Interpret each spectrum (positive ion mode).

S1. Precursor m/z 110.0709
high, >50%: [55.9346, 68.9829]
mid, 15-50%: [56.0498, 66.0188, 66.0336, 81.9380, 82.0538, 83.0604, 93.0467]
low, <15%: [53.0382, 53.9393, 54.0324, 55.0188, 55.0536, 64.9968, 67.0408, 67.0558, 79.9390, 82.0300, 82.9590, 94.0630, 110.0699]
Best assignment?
Precursor loses HCN to 83.0604. Low-mass fragments fit 83.0604 C4H7N2+, 66.0336 C4H4N+, 56.0498 C3H6N+, 55.0536 C4H7+. No confident formula. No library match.

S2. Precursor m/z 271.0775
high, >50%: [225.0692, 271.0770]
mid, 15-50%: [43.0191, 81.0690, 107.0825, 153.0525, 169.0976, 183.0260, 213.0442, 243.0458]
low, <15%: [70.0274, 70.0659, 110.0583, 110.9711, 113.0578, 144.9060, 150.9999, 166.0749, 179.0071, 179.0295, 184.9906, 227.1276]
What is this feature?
Precursor loses C2H4 to 243.0458. Low-mass fragments fit 70.0659 C4H8N+, 70.0274 C3H4NO+, 43.0191 C2H3O+. No confident formula. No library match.

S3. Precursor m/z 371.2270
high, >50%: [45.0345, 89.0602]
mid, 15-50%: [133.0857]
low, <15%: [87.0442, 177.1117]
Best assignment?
[M+H]+ of C16H34O9, probably Octaethylene glycol, OCCOCCOCCOCCOCCOCCOCCOCCO. Estimated probability 0.74.
Ranked candidates for C16H34O9 [M+H]+: Octaethylene glycol, OCCOCCOCCOCCOCCOCCOCCOCCO: 0.74; other: 0.26
Assigned peaks: 45.0345 C2H5O+; 89.0602 C4H9O2+ (piece *CCOCCO); 133.0857 C6H13O3+ (piece *CCOCCOCCO); 177.1117 C8H17O4+ (piece *CCOCCOCCOCCO)

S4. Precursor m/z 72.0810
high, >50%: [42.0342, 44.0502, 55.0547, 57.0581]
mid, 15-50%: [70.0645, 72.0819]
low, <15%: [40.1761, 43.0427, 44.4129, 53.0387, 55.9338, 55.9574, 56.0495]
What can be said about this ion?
C4H10N+; most likely C4H9N as [M+H]+. No structure assigned. Estimated probability 0.95.
Assigned peaks: 42.0342 C2H4N+ (C2H6 lost); 44.0502 C2H6N+ (C2H4 lost); 55.0547 C4H7+ (NH3 lost); 56.0495 C3H6N+ (CH4 lost); 72.0819 precursor

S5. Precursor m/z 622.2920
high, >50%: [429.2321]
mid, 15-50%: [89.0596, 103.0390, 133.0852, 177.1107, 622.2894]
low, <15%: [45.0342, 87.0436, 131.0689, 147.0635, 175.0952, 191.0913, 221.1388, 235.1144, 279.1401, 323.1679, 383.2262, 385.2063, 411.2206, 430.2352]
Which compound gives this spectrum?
C24H48NO17+; most likely C24H44O17 as [M+NH4]+. No structure assigned. Class: Organooxygen compounds. Estimated probability 0.80.
Ranked candidates for C24H44O17 [M+NH4]+: O=C(COCCOCCOCCOCCOCCOCCOCCOCCO)OC1OC(C(=O)O)C(O)C(O)C1O (in silico): 0.17; other: 0.83
Assigned peaks: 45.0342 C2H5O+; 87.0436 C4H7O2+; 89.0596 C4H9O2+; 103.0390 C4H7O3+; 133.0852 C6H13O3+; 147.0635 C6H11O4+; 175.0952 C8H15O4+; 177.1107 C8H17O4+; 191.0913 C8H15O5+; 323.1679 C14H27O8+; 383.2262 C17H35O9+; 411.2206 C18H35O10+; 429.2321 C18H37O11+; 622.2894 precursor

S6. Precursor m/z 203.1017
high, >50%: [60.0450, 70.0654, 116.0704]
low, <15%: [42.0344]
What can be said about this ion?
Likely Ser-Pro, NC(CO)C(=O)N1CCCC1C(=O)O or a close isomer (C8H14N2O4, [M+H]+). Class: Carboxylic acids and derivatives. Estimated probability 0.71.
Ranked candidates for C8H14N2O4 [M+H]+: Ser-Pro, NC(CO)C(=O)N1CCCC1C(=O)O: 0.71; other: 0.29
Assigned peaks: 42.0344 C2H4N+; 60.0450 C2H6NO+; 70.0654 C4H8N+; 116.0704 C5H10NO2+ (C3H5NO2 lost)

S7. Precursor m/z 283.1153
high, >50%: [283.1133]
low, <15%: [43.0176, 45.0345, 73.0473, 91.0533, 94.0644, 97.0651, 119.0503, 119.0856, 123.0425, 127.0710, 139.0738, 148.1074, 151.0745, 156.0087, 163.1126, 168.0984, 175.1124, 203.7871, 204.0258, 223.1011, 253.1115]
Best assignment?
Precursor loses C5H8O4 to 151.0745. Low-mass fragments fit 119.0856 C9H11+, 45.0345 C2H5O+, 43.0176 C2H3O+. No confident formula. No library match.

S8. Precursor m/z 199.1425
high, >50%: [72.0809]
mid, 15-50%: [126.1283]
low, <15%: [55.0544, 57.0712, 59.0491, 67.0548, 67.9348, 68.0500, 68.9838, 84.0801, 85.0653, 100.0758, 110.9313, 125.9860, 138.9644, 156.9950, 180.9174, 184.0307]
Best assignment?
C10H19N2O2+; most likely C10H18N2O2 as [M+H]+. No structure assigned. Estimated probability 0.75.
Ranked candidates for C10H18N2O2 [M+H]+: 3,6-Diisopropylpiperazine-2,5-dione, CC(C)C1NC(=O)C(C(C)C)NC1=O: 0.25; 3,6-diethyl-3,6-dimethylpiperazine-2,5-dione, CCC1(C)NC(=O)C(C)(CC)NC1=O: 0.08; other: 0.67
Assigned peaks: 55.0544 C4H7+; 57.0712 C4H9+; 59.0491 C3H7O+; 72.0809 C4H10N+; 100.0758 C5H10NO+ (C5H9NO lost); 126.1283 C8H16N+ (C2H3NO2 lost)

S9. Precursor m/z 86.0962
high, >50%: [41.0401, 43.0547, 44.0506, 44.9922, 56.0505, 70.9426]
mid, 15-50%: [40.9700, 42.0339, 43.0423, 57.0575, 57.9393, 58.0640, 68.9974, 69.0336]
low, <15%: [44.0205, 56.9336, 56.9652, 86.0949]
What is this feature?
Precursor loses C2H4 to 58.0640. Low-mass fragments fit 58.0640 C3H8N+, 56.0505 C3H6N+, 44.0506 C2H6N+, 43.0547 C3H7+, 42.0339 C2H4N+. No confident formula. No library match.

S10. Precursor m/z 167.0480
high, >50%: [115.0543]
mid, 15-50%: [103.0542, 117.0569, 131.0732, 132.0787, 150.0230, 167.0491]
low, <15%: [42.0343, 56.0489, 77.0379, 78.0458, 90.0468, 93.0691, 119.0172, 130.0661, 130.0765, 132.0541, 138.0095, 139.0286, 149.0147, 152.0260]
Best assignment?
Low-mass fragments fit 115.0543 C9H7+, 103.0542 C8H7+, 42.0343 C2H4N+. No confident formula. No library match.

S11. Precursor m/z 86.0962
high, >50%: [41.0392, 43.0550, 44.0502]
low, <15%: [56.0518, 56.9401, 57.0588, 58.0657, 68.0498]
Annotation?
C5H12N+; most likely C5H11N as [M+H]+. No structure assigned. Estimated probability 0.87.
Ranked candidates for C5H11N [M+H]+: 1-propylaziridine, CCCN1CC1: 0.05; 3-methylbutan-1-imine, CC(C)CC=N: 0.05; pentan-2-imine, CCCC(C)=N: 0.04; other: 0.86
Assigned peaks: 41.0392 C3H5+ (C2H7N lost); 43.0550 C3H7+ (C2H5N lost); 44.0502 C2H6N+ (C3H6 lost); 58.0657 C3H8N+ (C2H4 lost)

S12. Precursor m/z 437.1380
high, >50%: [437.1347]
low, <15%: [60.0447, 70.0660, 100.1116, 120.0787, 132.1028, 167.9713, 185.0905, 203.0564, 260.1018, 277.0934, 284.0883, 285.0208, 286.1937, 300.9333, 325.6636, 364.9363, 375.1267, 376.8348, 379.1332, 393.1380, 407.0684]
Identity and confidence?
Low-mass fragments fit 132.1028 C6H14NO2+, 100.1116 C6H14N+, 70.0660 C4H8N+, 60.0447 C2H6NO+. No confident formula. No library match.

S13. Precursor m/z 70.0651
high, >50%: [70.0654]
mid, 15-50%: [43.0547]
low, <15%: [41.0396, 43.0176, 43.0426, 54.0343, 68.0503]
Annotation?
C4H8N+; most likely C4H7N as [M+H]+. No structure assigned. Estimated probability 0.91.
Ranked candidates for C4H7N [M+H]+: Butyronitrile, CCCC#N: 0.27; Isobutyronitrile, CC(C)C#N: 0.09; 1-Pyrroline, C1=NCCC1: 0.04; other: 0.60
Assigned peaks: 41.0396 C3H5+ (CH3N lost); 43.0547 C3H7+ (HCN lost); 54.0343 C3H4N+ (CH4 lost); 70.0654 precursor

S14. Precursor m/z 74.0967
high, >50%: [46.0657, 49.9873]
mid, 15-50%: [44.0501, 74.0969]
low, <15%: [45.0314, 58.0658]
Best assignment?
Ion formula probably C4H12N+. Estimated probability 0.50.
Assigned peaks: 44.0501 C2H6N+ (C2H6 lost); 46.0657 C2H8N+ (C2H4 lost); 58.0658 C3H8N+ (CH4 lost); 74.0969 precursor

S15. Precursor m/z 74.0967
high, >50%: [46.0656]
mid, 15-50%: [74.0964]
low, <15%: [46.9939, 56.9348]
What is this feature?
The ion is C4H12N+. Class: Organonitrogen compounds. Estimated probability 0.92.
Assigned peaks: 46.0656 C2H8N+ (C2H4 lost); 74.0964 precursor

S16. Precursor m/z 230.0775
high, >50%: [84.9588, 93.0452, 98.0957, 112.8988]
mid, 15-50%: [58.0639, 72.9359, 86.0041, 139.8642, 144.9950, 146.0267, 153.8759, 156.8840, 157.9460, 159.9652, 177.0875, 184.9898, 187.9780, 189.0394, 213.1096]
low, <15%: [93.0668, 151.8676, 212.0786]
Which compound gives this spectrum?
Low-mass fragments fit 58.0639 C3H8N+. No confident formula. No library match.

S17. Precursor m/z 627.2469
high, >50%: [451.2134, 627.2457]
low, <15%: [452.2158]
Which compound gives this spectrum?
C24H44NaO17+; most likely C24H44O17 as [M+Na]+. No structure assigned. Another ion of the same compound would help confirm this. Estimated probability 0.74.
Assigned peaks: 451.2134 C18H36NaO11+; 627.2457 precursor

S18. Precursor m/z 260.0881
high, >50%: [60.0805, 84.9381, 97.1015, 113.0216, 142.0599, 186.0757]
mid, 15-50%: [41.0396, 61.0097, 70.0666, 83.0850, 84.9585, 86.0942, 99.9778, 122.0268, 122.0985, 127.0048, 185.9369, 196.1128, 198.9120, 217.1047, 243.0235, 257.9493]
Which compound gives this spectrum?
Low-mass fragments fit 97.1015 C7H13+, 83.0850 C6H11+, 60.0805 C3H10N+, 41.0396 C3H5+. No confident formula. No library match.

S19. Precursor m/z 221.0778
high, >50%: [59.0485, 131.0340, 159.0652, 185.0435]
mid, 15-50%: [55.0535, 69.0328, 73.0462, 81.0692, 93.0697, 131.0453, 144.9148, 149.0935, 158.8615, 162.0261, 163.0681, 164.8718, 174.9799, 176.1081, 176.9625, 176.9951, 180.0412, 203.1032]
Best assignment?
Low-mass fragments fit 93.0697 C7H9+, 59.0485 C3H7O+, 55.0535 C4H7+. No confident formula. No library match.

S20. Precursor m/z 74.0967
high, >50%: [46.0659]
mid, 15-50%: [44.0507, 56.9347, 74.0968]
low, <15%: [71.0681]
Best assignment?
The ion is C4H12N+. Possibly formed in the source. Estimated probability 0.98.
Assigned peaks: 44.0507 C2H6N+ (C2H6 lost); 46.0659 C2H8N+ (C2H4 lost); 74.0968 precursor

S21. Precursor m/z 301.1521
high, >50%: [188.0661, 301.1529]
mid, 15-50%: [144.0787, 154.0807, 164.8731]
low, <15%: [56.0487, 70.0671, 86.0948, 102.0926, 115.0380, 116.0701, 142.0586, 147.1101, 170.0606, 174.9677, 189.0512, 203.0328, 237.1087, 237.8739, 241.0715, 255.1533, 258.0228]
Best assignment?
Low-mass fragments fit 116.0701 C5H10NO2+, 102.0926 C5H12NO+, 86.0948 C5H12N+, 56.0487 C3H6N+. No confident formula. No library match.

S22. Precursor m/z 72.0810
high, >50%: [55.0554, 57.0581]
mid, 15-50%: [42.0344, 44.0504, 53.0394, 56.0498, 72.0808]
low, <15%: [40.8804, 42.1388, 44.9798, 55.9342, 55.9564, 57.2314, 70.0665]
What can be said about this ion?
Ion formula probably C4H10N+. Estimated probability 0.64.
Assigned peaks: 42.0344 C2H4N+ (C2H6 lost); 44.0504 C2H6N+ (C2H4 lost); 55.0554 C4H7+ (NH3 lost); 56.0498 C3H6N+ (CH4 lost); 72.0808 precursor

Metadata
Species: Homo sapiens
MS platform: 6545 Q-TOF LC/MS
Dataset: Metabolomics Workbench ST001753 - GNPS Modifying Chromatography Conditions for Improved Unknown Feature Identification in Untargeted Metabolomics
